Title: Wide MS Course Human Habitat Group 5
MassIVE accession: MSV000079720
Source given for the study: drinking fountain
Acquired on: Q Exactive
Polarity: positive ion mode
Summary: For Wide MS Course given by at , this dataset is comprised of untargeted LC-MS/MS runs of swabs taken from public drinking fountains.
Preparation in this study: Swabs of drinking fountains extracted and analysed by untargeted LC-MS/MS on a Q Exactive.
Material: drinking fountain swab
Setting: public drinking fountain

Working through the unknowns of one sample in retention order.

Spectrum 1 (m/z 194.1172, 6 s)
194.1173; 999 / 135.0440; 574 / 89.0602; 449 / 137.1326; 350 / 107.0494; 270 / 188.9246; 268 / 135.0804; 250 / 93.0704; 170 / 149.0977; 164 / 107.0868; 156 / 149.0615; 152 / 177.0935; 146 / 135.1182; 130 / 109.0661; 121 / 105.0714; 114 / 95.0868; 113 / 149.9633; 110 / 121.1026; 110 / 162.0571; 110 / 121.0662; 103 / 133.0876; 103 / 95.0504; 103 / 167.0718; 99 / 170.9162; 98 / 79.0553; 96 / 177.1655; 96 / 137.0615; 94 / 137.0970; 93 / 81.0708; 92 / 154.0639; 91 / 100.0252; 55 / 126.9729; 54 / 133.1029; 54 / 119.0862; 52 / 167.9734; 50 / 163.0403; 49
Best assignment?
The ion is C11H16NO2+.

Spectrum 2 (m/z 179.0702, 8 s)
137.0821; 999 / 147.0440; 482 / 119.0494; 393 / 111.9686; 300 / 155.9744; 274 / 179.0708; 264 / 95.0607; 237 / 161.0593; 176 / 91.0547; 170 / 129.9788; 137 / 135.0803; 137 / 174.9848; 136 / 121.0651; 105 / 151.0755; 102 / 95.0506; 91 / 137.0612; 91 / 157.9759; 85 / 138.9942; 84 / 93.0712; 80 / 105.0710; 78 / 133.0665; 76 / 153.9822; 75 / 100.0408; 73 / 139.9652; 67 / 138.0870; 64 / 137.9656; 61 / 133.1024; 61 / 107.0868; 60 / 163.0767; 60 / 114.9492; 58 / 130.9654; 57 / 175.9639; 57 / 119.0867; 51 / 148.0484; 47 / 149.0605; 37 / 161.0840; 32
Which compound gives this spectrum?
Ion C10H11O3+, likely [M+H]+ of C10H10O3; structure open.

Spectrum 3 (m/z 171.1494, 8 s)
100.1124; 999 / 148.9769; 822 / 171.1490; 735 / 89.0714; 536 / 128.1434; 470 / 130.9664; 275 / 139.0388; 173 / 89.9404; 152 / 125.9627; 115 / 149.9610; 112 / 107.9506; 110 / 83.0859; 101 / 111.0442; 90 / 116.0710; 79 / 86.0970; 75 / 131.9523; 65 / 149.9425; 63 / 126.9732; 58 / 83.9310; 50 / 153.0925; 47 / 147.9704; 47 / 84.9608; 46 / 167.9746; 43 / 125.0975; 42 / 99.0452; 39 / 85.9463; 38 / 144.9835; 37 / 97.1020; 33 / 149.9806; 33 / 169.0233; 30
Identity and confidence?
Ion C9H19N2O+, likely [M+H]+ of C9H18N2O; structure open.
Structure candidates for C9H18N2O [M+H]+, most likely first: 2-amino-N-cyclohexylpropanamide, CC(N)C(=O)NC1CCCCC1 (0.12); 1-Cyclohexyl-3-ethylurea, CCNC(=O)NC1CCCCC1 (0.11); none of these (0.77)
Peaks: 83.0859: C6H11+; 86.0970: C5H12N+; 89.0714: C3H9N2O+; 100.1124: C6H14N+; 128.1434: C8H18N+; 171.1490: C9H19N2O+ (precursor)

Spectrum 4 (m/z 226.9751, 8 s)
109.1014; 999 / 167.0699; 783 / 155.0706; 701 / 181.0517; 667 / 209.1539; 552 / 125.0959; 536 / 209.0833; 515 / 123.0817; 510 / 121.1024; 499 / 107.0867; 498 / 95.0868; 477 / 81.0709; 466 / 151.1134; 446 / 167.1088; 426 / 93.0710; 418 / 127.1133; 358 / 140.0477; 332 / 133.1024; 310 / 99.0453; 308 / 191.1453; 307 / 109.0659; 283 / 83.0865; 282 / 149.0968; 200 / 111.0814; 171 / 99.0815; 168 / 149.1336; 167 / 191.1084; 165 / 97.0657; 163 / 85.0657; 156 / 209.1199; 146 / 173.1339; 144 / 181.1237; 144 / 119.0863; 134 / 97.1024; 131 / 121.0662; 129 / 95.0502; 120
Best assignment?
Likely inorganic or metal-containing ion. A better scan would help confirm this.

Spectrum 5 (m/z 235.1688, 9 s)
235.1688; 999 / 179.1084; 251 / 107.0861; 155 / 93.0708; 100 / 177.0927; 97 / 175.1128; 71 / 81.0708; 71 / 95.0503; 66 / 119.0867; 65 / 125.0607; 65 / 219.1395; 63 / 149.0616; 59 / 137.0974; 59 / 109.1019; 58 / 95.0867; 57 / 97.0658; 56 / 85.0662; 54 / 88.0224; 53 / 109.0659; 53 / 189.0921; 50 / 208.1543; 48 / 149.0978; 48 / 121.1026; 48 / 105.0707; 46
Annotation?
The ion is C15H23O2+.

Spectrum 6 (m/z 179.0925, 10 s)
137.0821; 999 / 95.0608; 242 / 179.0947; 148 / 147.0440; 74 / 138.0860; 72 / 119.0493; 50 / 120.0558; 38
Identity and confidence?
Ion formula probably C8H11N4O+.
Peaks: 95.0608: C5H7N2+; 137.0821: C6H9N4+; 179.0947: C8H11N4O+ (precursor)

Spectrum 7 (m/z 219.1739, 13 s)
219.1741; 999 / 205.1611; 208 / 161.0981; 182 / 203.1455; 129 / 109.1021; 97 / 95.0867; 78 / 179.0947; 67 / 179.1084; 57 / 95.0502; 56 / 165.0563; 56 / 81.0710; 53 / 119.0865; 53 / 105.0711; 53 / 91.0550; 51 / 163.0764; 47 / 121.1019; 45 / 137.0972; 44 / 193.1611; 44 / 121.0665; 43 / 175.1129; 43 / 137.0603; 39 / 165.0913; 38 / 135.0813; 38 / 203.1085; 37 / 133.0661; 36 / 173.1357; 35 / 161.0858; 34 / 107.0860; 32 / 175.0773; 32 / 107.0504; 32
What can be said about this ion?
Ion formula probably C15H23O+.

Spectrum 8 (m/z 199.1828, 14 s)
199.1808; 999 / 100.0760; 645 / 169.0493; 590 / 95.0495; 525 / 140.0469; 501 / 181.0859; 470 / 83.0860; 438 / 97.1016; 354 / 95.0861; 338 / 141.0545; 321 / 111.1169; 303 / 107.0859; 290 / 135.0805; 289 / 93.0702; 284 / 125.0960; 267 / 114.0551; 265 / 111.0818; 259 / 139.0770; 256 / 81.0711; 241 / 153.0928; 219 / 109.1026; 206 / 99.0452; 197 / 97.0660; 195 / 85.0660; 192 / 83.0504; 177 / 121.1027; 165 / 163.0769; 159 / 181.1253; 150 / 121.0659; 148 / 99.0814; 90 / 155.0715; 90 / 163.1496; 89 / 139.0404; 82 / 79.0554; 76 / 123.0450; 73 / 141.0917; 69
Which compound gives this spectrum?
Fragments with one fitting formula: 100.0760 C5H10NO+, 97.1016 C7H13+, 95.0861 C7H11+, 83.0860 C6H11+.
